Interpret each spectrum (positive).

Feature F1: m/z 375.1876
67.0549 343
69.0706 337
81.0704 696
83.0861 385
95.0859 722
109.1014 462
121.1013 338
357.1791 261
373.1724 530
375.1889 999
Ranked ion formulas (unconfirmed): C15H27N4O7+ (score 0.53, explains 88%); C21H25F2N2O2+ (score 0.10, explains 88%). The first would be C15H26N4O7 as [M+H]+. Under C15H27N4O7+: main product ions: 357.1791 C15H25N4O6+, 121.1013 C9H13+, 109.1014 C8H13+, 95.0859 C7H11+, 83.0861 C6H11+, 81.0704 C6H9+, 69.0706 C5H9+, 67.0549 C5H7+. Losses from the precursor: H2O to 357.1791. It comes off at 38.0 min.

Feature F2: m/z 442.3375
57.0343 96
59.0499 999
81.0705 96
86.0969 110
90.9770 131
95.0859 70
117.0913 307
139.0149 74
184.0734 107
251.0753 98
Likely PPG (7), CC(O)COC(C)COC(C)COC(C)COC(C)COC(C)COC(C)CO or a close isomer (C21H44O8, [M+NH4]+). Class: Organooxygen compounds. Confidence 0.89. It comes off at 38.0 min.
Fragment ions: 57.0343 C3H5O+; 59.0499 C3H7O+; 81.0705 C6H9+; 95.0859 C7H11+; 117.0913 C6H13O2+; 184.0734 C9H12O4+•
Candidates for C21H44O8 [M+NH4]+, with the chance of each: PPG (7), CC(O)COC(C)COC(C)COC(C)COC(C)COC(C)COC(C)CO, p=32%; CC(O)COCC(C)OCC(C)OCC(C)OCC(C)OCC(C)OCC(C)O, p=6%; not listed, p=62%

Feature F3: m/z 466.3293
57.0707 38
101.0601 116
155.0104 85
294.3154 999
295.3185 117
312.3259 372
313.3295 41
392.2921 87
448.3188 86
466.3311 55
C23H49NO6P+; most likely C23H48NO6P as [M+H]+. No structure assigned. Class: Glycerophospholipids. Confidence 0.95. It comes off at 38.1 min.
Fragment ions: 101.0601 C5H9O2+; 155.0104 C3H8O5P+; 294.3154 C20H40N+ loss of C3H9O6P; 312.3259 C20H42NO+ loss of C3H7O5P; 392.2921 C20H43NO4P+ loss of C3H6O2; 448.3188 C23H47NO5P+ loss of H2O; 466.3311 C23H49NO6P+ (precursor)

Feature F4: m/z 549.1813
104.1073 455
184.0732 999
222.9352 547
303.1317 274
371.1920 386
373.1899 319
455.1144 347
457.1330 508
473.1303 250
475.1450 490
By mass alone: 104.1073 C5H14NO+. Often a marker: 104.1073 (choline); isomers are possible. It comes off at 38.1 min.

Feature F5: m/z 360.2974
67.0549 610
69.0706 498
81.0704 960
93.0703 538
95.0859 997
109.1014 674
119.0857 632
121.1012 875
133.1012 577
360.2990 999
By mass alone: 133.1012 C10H13+, 121.1012 C9H13+, 119.0857 C9H11+, 109.1014 C8H13+, 95.0859 C7H11+, 93.0703 C7H9+, 81.0704 C6H9+, 69.0706 C5H9+, 67.0549 C5H7+. It comes off at 38.1 min.

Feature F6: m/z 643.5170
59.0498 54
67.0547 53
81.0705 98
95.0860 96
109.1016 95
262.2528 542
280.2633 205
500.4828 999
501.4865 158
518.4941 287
Tentatively CCCCCCCCCC=CCCC=CC(O)C(COP(=O)(O)CCN)NC(=O)CCCCCCCCCCCCCCC or a related isomer (C36H71N2O5P, [M+H]+). Class: Sphingolipids. Confidence 0.52. It comes off at 38.1 min.
Fragment ions: 59.0498 C3H7O+; 67.0547 C5H7+; 81.0705 C6H9+; 95.0860 C7H11+; 109.1016 C8H13+; 262.2528 C18H32N+; 280.2633 C18H34NO+; 500.4828 C34H62NO+ loss of C2H10NO4P; 518.4941 C34H64NO2+ loss of C2H8NO3P
Candidates for C36H71N2O5P [M+H]+, with the chance of each: CCCCCCCCCC=CCCC=CC(O)C(COP(=O)(O)CCN)NC(=O)CCCCCCCCCCCCCCC, p=38%; not listed, p=62%

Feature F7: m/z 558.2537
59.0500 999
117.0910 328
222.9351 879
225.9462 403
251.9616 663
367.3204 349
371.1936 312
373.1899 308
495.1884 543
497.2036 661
By mass alone: 117.0910 C6H13O2+, 59.0500 C3H7O+. It comes off at 38.1 min.

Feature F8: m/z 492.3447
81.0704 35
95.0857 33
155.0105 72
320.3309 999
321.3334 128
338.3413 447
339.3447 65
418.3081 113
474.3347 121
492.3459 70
Probably LPE O-20:2, C25H50NO6P, as [M+H]+. Confidence 0.88. It comes off at 38.1 min.
Fragment ions: 155.0105 C3H8O5P+; 320.3309 C22H42N+ loss of C3H9O6P; 338.3413 C22H44NO+ loss of C3H7O5P; 418.3081 C22H45NO4P+ loss of C3H6O2; 474.3347 C25H49NO5P+ loss of H2O; 492.3459 C25H51NO6P+ (precursor)

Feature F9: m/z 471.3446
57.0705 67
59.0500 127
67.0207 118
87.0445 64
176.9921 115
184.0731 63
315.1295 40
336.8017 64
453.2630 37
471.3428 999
By mass alone: 87.0445 C4H7O2+, 59.0500 C3H7O+, 57.0705 C4H9+. It comes off at 38.1 min.

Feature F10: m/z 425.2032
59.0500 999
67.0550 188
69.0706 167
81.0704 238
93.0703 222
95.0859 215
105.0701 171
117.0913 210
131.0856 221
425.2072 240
Ranked ion formulas (unconfirmed): C18H33O11+ (score 0.58, explains 96%); C19H29N4O7+ (score 0.30, explains 96%). The first would be C18H32O11 as [M+H]+. Under C18H33O11+: peaks explained: 131.0856 C10H11+, 117.0913 C6H13O2+, 105.0701 C8H9+, 95.0859 C7H11+, 93.0703 C7H9+, 81.0704 C6H9+, 69.0706 C5H9+, 67.0550 C5H7+, 59.0500 C3H7O+. It comes off at 38.1 min.

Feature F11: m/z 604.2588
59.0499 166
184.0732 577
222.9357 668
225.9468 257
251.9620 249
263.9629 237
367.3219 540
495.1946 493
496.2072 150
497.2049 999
By mass alone: 59.0499 C3H7O+. It comes off at 38.1 min.

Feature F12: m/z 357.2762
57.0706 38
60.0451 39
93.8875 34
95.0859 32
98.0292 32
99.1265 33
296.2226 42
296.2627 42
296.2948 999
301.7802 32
Ion formula C22H38NaO2+; adduct and structure open. Another ion of the same compound would help confirm this. It comes off at 38.1 min.

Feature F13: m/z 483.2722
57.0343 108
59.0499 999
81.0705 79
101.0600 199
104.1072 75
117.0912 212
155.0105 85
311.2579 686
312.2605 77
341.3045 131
C22H44O9P+; most likely C22H43O9P as [M+H]+. No structure assigned. Confidence 0.96. It comes off at 38.1 min.
Fragment ions: 57.0343 C3H5O+; 59.0499 C3H7O+; 81.0705 C6H9+; 101.0600 C5H9O2+; 117.0912 C6H13O2+; 155.0105 C3H8O5P+; 311.2579 C19H35O3+ loss of C3H9O6P; 341.3045 C21H41O3+ loss of CH3O6P

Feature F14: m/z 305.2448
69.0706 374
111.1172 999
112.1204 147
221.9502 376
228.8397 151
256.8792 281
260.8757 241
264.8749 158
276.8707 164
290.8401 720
By mass alone: 111.1172 C8H15+, 69.0706 C5H9+. It comes off at 38.1 min.

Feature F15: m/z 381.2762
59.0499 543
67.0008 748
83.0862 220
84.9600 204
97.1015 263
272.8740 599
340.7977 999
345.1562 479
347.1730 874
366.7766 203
Ion formula C24H38NaO2+; adduct and structure open. Another ion of the same compound would help confirm this. It comes off at 38.1 min.

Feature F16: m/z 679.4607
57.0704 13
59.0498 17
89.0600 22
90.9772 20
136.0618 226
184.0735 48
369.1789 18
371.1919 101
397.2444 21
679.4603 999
Tentative composition C33H68NaO12+. Another ion of the same compound would help confirm this. It comes off at 38.1 min.

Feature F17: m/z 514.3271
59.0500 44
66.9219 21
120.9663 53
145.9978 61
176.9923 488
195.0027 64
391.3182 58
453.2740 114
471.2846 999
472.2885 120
Probably LPE O-20:2, C25H50NO6P, as [M+Na]+. Confidence 0.70. It comes off at 38.1 min.
Fragment ions: 59.0500 C3H7O+; 145.9978 C2H6NNaO3P+; 176.9923 C3H7NaO5P+; 195.0027 C3H9NaO6P+; 391.3182 C23H44NaO3+ loss of C2H6NO3P; 453.2740 C23H43NaO5P+ loss of C2H7NO; 471.2846 C23H45NaO6P+ loss of C2H5N

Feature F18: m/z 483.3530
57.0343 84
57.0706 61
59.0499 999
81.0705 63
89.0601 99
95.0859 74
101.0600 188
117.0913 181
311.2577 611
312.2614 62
Likely PPG (8), CC(O)COC(C)COC(C)COC(C)COC(C)COC(C)COC(C)COC(C)CO or a close isomer (C24H50O9, [M+H]+). Class: Organooxygen compounds. Confidence 0.81. It comes off at 38.1 min.
Fragment ions: 57.0343 C3H5O+; 57.0706 C4H9+; 59.0499 C3H7O+; 81.0705 C6H9+; 89.0601 C4H9O2+; 95.0859 C7H11+; 101.0600 C5H9O2+; 117.0913 C6H13O2+
Candidates for C24H50O9 [M+H]+, with the chance of each: PPG (8), CC(O)COC(C)COC(C)COC(C)COC(C)COC(C)COC(C)COC(C)CO, p=23%; CC(O)COC(C)COC(C)COC(C)COCC(C)OCC(C)OCC(C)OCC(C)O, p=13%; not listed, p=64%

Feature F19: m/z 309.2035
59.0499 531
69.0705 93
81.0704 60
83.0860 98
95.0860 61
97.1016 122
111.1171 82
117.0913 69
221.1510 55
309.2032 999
Tentative composition C16H30NaO4+. Confidence 0.64. It comes off at 38.1 min.
Fragment ions: 59.0499 C3H7O+; 69.0705 C5H9+; 81.0704 C6H9+; 83.0860 C6H11+; 95.0860 C7H11+; 97.1016 C7H13+; 111.1171 C8H15+ loss of C8H15NaO4; 117.0913 C6H13O2+ loss of C10H17NaO2; 221.1510 C12H22NaO2+ loss of C4H8O2; 309.2032 C16H30NaO4+ (precursor)
Candidates for C16H30O4 [M+Na]+, with the chance of each: 3-butanoyloxydodecanoic acid, CCCCCCCCCC(CC(=O)O)OC(=O)CCC, p=20%; not listed, p=80%

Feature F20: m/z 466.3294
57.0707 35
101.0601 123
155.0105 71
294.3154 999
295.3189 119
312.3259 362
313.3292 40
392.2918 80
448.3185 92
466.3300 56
C23H49NO6P+; most likely C23H48NO6P as [M+H]+. No structure assigned. Class: Glycerophospholipids. Confidence 0.96. It comes off at 38.1 min.
Fragment ions: 101.0601 C5H9O2+; 155.0105 C3H8O5P+; 294.3154 C20H40N+ loss of C3H9O6P; 312.3259 C20H42NO+ loss of C3H7O5P; 392.2918 C20H43NO4P+ loss of C3H6O2; 448.3185 C23H47NO5P+ loss of H2O; 466.3300 C23H49NO6P+ (precursor)

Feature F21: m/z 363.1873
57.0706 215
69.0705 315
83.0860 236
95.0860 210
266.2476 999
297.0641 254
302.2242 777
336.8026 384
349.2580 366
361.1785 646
By mass alone: 95.0860 C7H11+, 83.0860 C6H11+, 69.0705 C5H9+, 57.0706 C4H9+. It comes off at 38.2 min.

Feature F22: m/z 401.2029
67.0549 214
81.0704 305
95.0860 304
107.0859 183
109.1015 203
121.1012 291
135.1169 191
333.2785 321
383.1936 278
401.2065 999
Tentative composition C17H29N4O7+. This spectrum alone may not be enough to confirm it. Confidence 0.55. It comes off at 38.2 min.
Fragment ions: 67.0549 C5H7+; 81.0704 C6H9+; 95.0860 C7H11+; 107.0859 C8H11+; 109.1015 C8H13+; 121.1012 C9H13+; 135.1169 C10H15+; 383.1936 C17H27N4O6+ loss of H2O; 401.2065 C17H29N4O7+ (precursor)

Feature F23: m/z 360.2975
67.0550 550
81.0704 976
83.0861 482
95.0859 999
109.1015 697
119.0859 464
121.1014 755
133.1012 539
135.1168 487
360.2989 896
By mass alone: 135.1168 C10H15+, 133.1012 C10H13+, 121.1014 C9H13+, 119.0859 C9H11+, 109.1015 C8H13+, 95.0859 C7H11+, 83.0861 C6H11+, 81.0704 C6H9+, 67.0550 C5H7+. It comes off at 38.2 min.

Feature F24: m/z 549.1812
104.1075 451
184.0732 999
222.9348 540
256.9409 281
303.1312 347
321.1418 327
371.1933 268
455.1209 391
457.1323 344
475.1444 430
By mass alone: 104.1075 C5H14NO+. Often a marker: 104.1075 (choline); isomers are possible. It comes off at 38.2 min.

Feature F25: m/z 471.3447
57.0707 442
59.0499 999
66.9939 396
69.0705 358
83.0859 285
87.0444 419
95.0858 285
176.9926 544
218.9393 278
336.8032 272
By mass alone: 95.0858 C7H11+, 87.0444 C4H7O2+, 83.0859 C6H11+, 69.0705 C5H9+, 59.0499 C3H7O+. It comes off at 38.2 min.

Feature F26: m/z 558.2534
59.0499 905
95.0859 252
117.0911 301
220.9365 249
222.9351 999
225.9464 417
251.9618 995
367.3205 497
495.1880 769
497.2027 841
By mass alone: 117.0911 C6H13O2+, 95.0859 C7H11+, 59.0499 C3H7O+. It comes off at 38.2 min.

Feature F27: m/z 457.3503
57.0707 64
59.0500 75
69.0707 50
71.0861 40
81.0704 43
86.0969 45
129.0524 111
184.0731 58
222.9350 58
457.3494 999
By mass alone: 86.0969 C5H12N+, 81.0704 C6H9+, 71.0861 C5H11+, 69.0707 C5H9+. It comes off at 38.2 min.

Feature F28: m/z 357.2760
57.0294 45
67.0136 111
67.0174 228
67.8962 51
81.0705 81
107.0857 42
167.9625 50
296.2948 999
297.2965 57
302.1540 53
Ion formula C22H38NaO2+; adduct and structure open. Another ion of the same compound would help confirm this. It comes off at 38.2 min.

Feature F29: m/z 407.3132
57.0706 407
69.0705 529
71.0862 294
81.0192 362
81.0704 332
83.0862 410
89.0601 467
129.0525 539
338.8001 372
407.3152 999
By mass alone: 89.0601 C4H9O2+, 83.0862 C6H11+, 81.0704 C6H9+, 71.0862 C5H11+, 69.0705 C5H9+, 57.0706 C4H9+. Often a marker: 89.0601 (polyethylene glycol unit); isomers are possible. It comes off at 38.2 min.

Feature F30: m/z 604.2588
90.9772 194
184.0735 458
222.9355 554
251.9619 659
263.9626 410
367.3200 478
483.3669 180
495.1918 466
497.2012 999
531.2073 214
Unassigned. It comes off at 38.2 min.

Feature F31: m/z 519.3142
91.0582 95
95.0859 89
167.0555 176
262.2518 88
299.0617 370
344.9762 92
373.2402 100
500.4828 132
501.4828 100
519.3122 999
Likely siloxane background ion. A better scan would help confirm this. Confidence 0.93. It comes off at 38.2 min.

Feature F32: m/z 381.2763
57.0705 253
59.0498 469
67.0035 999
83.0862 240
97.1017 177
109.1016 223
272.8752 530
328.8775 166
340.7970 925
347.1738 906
Tentative composition C21H42KO3+. Another ion of the same compound would help confirm this. It comes off at 38.2 min.

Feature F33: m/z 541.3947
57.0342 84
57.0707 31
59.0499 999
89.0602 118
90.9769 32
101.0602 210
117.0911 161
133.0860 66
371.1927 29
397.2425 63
[M+H]+ of C27H56O10; best candidate, uncertain: PPG (9), CC(O)COC(C)COC(C)COC(C)COC(C)COC(C)COC(C)COC(C)COC(C)CO. Class: Organooxygen compounds. Confidence 0.62. It comes off at 38.2 min.
Fragment ions: 57.0342 C3H5O+; 59.0499 C3H7O+; 89.0602 C4H9O2+; 101.0602 C5H9O2+; 117.0911 C6H13O2+; 133.0860 C6H13O3+
Candidates for C27H56O10 [M+H]+, with the chance of each: PPG (9), CC(O)COC(C)COC(C)COC(C)COC(C)COC(C)COC(C)COC(C)COC(C)CO, p=62%; not listed, p=38%

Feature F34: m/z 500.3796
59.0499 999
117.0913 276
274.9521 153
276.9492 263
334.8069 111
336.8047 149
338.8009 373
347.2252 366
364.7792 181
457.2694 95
Likely PPG (8), CC(O)COC(C)COC(C)COC(C)COC(C)COC(C)COC(C)COC(C)CO (C24H50O9, [M+NH4]+). It comes off at 38.2 min.

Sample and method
Organism: Bathymodiolus azoricus
MS platform: Q Exactive
Study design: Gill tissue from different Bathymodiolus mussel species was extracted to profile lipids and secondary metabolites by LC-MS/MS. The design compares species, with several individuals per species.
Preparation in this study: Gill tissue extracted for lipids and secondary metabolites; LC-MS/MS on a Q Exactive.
Sample metadata: material: gill tissue
Dataset: Bathymodiolus comp
